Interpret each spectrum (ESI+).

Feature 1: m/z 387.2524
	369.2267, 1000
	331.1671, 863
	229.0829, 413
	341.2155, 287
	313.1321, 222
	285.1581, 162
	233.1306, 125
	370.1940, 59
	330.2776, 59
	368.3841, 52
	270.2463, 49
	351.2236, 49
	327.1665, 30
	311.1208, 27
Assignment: Ion formula probably C24H35O4+. This scan alone may not settle the call. Some main peaks are unassigned, so the spectrum may be mixed. Elutes at 18.9 min.

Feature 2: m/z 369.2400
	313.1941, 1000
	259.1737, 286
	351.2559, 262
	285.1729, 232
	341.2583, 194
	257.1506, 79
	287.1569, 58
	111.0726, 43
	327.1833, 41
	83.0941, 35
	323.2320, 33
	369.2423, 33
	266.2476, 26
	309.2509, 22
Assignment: The ion is C24H33O3+. This scan alone may not settle the call. Elutes at 18.9 min.

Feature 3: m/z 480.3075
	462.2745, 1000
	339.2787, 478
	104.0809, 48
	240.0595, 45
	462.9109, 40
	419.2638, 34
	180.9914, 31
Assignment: Ion formula probably C23H47NO7P+. This scan alone may not settle the call. (p = 0.70). Elutes at 19.0 min.

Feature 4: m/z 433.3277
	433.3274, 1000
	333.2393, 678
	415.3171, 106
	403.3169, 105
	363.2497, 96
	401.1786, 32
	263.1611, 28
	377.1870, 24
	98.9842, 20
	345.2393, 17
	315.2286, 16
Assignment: Neutral losses: H2O to 415.3171, CH2O to 403.3169. Formula candidates: C25H46NaO4+, score 0.31; C22H45N2O6+, score 0.18. Elutes at 19.1 min.

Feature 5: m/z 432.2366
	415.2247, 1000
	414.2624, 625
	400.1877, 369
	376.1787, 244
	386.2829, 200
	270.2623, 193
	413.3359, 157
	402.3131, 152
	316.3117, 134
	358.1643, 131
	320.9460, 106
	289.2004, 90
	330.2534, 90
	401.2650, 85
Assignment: Ion formula probably C24H34NO6+. This scan alone may not settle the call. Some main peaks are unassigned, so the spectrum may be mixed. Elutes at 19.2 min.

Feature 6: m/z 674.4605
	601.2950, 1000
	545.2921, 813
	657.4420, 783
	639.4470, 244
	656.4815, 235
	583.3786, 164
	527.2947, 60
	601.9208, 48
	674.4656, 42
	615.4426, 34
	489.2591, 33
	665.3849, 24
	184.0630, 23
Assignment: Ion formula probably C39H64NO8+. This scan alone may not settle the call. Some main peaks are unassigned, so the spectrum may be mixed. Elutes at 19.2 min.

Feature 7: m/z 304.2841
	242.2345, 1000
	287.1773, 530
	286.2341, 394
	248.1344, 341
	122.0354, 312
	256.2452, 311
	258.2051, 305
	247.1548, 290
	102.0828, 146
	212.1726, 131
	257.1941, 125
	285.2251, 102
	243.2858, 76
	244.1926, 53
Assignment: The ion is C17H38NO3+. This scan alone may not settle the call. Some main peaks are unassigned, so the spectrum may be mixed. Elutes at 19.3 min.

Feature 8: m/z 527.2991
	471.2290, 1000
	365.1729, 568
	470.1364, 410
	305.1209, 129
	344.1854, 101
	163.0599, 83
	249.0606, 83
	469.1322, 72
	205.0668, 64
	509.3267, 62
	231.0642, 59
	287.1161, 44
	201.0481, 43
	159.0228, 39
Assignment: Ion formula probably C31H43O7+. This scan alone may not settle the call. Some main peaks are unassigned, so the spectrum may be mixed. Elutes at 19.3 min.

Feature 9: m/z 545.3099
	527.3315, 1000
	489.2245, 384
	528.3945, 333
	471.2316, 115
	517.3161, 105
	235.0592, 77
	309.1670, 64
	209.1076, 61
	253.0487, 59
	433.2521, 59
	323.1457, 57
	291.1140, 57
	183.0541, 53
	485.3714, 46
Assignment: Ion formula probably C31H45O8+. Another ion of the same compound would help confirm this. Some main peaks are unassigned, so the spectrum may be mixed. Elutes at 19.4 min.

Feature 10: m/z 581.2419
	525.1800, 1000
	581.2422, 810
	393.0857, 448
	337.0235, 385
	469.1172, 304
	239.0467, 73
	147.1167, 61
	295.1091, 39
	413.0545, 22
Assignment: Neutral losses: C4H8 to 525.1800. Low-mass fragments fit 147.1167 C11H15+. Elutes at 19.4 min.

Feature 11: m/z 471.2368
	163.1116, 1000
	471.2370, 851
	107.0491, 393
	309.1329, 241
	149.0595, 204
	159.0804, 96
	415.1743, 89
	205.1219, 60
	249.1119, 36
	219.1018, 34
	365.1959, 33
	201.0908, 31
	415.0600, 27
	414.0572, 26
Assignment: Likely formula C27H34O7 ([M+H]+, ion C27H35O7+). (p = 0.76). Elutes at 19.4 min.
Candidates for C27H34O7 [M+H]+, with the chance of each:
- CC(C)(C)c1cc(CCC(=O)OCC2(COC(=O)CCc3ccc(O)cc3)COC2)ccc1O (in silico) 17%
- none of these 83%
Annotated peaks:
- 471.2370 C27H35O7+ (precursor)
- 415.1743 C23H27O7+ (C4H8 lost)
- 309.1329 C16H21O6+
- 205.1219 C13H17O2+
- 163.1116 C11H15O+
- 159.0804 C11H11O+
- 149.0595 C9H9O2+
- 107.0491 C7H7O+

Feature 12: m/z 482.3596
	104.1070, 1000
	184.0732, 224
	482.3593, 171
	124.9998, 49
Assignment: Probably LPC O-16:0, C24H52NO6P, as [M+H]+. (p = 0.84). Elutes at 19.4 min.
Annotated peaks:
- 482.3593 C24H53NO6P+ (precursor)
- 184.0732 C5H15NO4P+
- 124.9998 C2H6O4P+
- 104.1070 C5H14NO+

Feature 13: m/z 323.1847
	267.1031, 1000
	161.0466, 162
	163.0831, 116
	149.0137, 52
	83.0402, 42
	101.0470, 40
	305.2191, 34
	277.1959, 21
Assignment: Ion formula probably C18H27O5+. This scan alone may not settle the call. Some main peaks are unassigned, so the spectrum may be mixed. Elutes at 19.4 min.

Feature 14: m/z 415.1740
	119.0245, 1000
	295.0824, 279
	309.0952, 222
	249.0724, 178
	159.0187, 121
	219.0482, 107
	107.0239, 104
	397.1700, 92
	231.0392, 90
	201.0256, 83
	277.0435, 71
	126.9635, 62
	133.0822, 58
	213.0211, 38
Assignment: The ion is C23H27O7+. This scan alone may not settle the call. Some main peaks are unassigned, so the spectrum may be mixed. Elutes at 19.5 min.

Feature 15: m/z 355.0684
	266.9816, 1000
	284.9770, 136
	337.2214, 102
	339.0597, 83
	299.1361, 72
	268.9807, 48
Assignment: Likely inorganic or metal-containing ion. (p = 0.80). Elutes at 19.7 min.

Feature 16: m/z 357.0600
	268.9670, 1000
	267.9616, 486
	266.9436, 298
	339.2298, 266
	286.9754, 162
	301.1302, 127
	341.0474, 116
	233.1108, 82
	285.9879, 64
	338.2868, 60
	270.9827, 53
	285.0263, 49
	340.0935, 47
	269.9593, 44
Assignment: Likely inorganic or metal-containing ion. This scan alone may not settle the call. (p = 0.72). Elutes at 19.7 min.

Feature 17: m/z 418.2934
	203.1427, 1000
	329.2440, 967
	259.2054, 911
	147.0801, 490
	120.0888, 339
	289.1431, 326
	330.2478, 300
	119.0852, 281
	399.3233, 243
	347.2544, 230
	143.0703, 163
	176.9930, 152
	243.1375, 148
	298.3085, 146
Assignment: Ion formula probably C25H40NO4+. This scan alone may not settle the call. (p = 0.83). Elutes at 19.7 min.
Annotated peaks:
- 289.1431 C17H21O4+
- 259.2054 C18H27O+
- 243.1375 C16H19O2+
- 203.1427 C14H19O+
- 147.0801 C10H11O+
- 143.0703 C7H11O3+
- 119.0852 C9H11+

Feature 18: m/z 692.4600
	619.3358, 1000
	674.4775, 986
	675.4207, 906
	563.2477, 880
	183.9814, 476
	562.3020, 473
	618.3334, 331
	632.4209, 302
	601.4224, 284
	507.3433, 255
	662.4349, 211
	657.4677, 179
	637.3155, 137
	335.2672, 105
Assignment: Ion formula probably C41H62N3O6+. This scan alone may not settle the call. Some main peaks are unassigned, so the spectrum may be mixed. Elutes at 19.8 min.

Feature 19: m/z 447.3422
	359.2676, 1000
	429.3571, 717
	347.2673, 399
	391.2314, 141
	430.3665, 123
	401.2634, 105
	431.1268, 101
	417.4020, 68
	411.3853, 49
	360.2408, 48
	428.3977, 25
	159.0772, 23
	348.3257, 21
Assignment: Ion formula probably C26H48NaO4+. This scan alone may not settle the call. Some main peaks are unassigned, so the spectrum may be mixed. Elutes at 19.8 min.

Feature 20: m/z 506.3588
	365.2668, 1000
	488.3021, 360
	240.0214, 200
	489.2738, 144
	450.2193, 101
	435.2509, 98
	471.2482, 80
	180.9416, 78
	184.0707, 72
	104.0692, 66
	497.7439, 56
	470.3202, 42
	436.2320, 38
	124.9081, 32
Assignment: Ion formula probably C26H53NO6P+. Elutes at 19.8 min.

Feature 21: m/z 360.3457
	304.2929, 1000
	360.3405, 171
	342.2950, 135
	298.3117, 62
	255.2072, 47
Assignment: Ion formula probably C21H46NO3+. This scan alone may not settle the call. Some main peaks are unassigned, so the spectrum may be mixed. Elutes at 19.8 min.

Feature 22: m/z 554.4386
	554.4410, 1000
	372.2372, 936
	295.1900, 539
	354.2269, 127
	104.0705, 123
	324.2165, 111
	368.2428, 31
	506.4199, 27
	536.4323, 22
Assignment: Formula candidates: C32H60NO6+, score 0.67. Under C32H60NO6+: fragment formulas: 372.2372 C19H34NO6+, 354.2269 C19H32NO5+, 324.2165 C18H30NO4+, 295.1900 C17H27O4+. Elutes at 19.8 min.

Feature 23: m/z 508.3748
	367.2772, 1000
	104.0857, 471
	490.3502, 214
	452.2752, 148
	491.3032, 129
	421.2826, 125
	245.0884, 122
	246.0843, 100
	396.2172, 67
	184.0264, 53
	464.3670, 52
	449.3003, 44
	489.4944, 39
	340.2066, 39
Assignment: Ion formula probably C26H55NO6P+. This scan alone may not settle the call. Some main peaks are unassigned, so the spectrum may be mixed. Elutes at 19.9 min.

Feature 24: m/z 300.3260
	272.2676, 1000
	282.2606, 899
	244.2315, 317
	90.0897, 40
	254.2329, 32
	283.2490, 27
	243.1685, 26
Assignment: The ion is C19H42NO+. This scan alone may not settle the call. Some main peaks are unassigned, so the spectrum may be mixed. Elutes at 19.9 min.

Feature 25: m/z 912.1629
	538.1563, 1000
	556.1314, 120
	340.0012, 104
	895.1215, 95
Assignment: Likely 3-Hydroxy-3-methylglutaryl-CoA, CC(O)(CC(=O)O)CC(=O)SCCNC(=O)CCNC(=O)C(O)C(C)(C)COP(=O)(O)OP(=O)(O)OCC1OC(n2cnc3c(N)ncnc32)C(O)C1OP(=O)(O)O or a close isomer (C27H44N7O20P3S, [M+H]+). (p = 0.81). Elutes at 20.0 min.
Candidates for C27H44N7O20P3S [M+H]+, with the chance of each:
- 3-Hydroxy-3-methylglutaryl-CoA, CC(O)(CC(=O)O)CC(=O)SCCNC(=O)CCNC(=O)C(O)C(C)(C)COP(=O)(O)OP(=O)(O)OCC1OC(n2cnc3c(N)ncnc32)C(O)C1OP(=O)(O)O 48%
- 3-Hydroxyadipyl-CoA, CC(C)(COP(=O)(O)OP(=O)(O)OCC1OC(n2cnc3c(N)ncnc32)C(O)C1OP(=O)(O)O)C(O)C(=O)NCCC(=O)NCCSC(=O)CC(O)CCC(=O)O 10%
- 2-hydroxyadipoyl-CoA, CC(C)(COP(=O)(O)OP(=O)(O)OCC1OC(n2cnc3c(N)ncnc32)C(O)C1OP(=O)(O)O)C(O)C(=O)NCCC(=O)NCCSC(=O)C(O)CCCC(=O)O 4%
- CC(O)(CCC(=O)SCCNC(=O)CCNC(=O)C(O)C(C)(C)COP(=O)(O)OP(=O)(O)OCC1OC(n2cnc3c(N)ncnc32)C(O)C1OP(=O)(O)O)C(=O)O 3%
- none of these 35%

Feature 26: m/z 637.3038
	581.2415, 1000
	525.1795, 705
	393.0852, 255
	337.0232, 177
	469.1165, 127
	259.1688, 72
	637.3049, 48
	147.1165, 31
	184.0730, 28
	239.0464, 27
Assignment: [M+H]+ of C33H50O8P2; best candidate, uncertain: CC(C)(C)c1ccc(OP2(=O)OCC3(CO2)COP(=O)(Oc2ccc(C(C)(C)C)cc2C(C)(C)C)OC3)c(C(C)(C)C)c1. This scan alone may not settle the call. (p = 0.60). Elutes at 20.0 min.
Candidates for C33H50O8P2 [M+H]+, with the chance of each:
- CC(C)(C)c1ccc(OP2(=O)OCC3(CO2)COP(=O)(Oc2ccc(C(C)(C)C)cc2C(C)(C)C)OC3)c(C(C)(C)C)c1 60%
- none of these 40%
Annotated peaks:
- 637.3049 C33H51O8P2+ (precursor)
- 581.2415 C29H43O8P2+ (C4H8 lost)
- 525.1795 C25H35O8P2+
- 469.1165 C21H27O8P2+
- 393.0852 C15H23O8P2+
- 337.0232 C11H15O8P2+
- 259.1688 C17H23O2+

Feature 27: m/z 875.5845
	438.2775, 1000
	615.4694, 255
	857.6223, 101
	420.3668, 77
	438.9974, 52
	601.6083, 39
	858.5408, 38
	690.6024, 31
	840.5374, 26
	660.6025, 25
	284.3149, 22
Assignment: Ion formula probably C42H89N2O12P2+. Another ion of the same compound would help confirm this. (p = 0.59). Elutes at 20.1 min.
Annotated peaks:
- 615.4694 C30H68N2O8P+
- 420.3668 C23H50NO5+

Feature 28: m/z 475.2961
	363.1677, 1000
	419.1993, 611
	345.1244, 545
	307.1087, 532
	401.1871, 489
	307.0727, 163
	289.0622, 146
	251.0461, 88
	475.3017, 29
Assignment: Ion formula probably C28H44O4P+. Some main peaks are unassigned, so the spectrum may be mixed. Elutes at 20.2 min.

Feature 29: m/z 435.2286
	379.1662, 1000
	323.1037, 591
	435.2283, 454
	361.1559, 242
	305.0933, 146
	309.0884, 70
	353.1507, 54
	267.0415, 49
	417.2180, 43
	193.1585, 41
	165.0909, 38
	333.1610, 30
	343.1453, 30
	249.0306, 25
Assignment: Neutral losses: C4H8 to 379.1662. Formula candidates: C24H36O5P+, score 0.48. Elutes at 20.2 min.

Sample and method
Organism or sample type: Homo sapiens
Acquired on: LTQ Orbitrap Velos
Preparation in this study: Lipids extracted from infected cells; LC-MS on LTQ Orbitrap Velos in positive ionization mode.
Run details: strain: 2B4; material: cells; dose: MOI 5; time: 60 h post-infection; method: lipidomics, positive ionization, LTQ Orbitrap Velos; treatment: icSARS-CoV infection
Project: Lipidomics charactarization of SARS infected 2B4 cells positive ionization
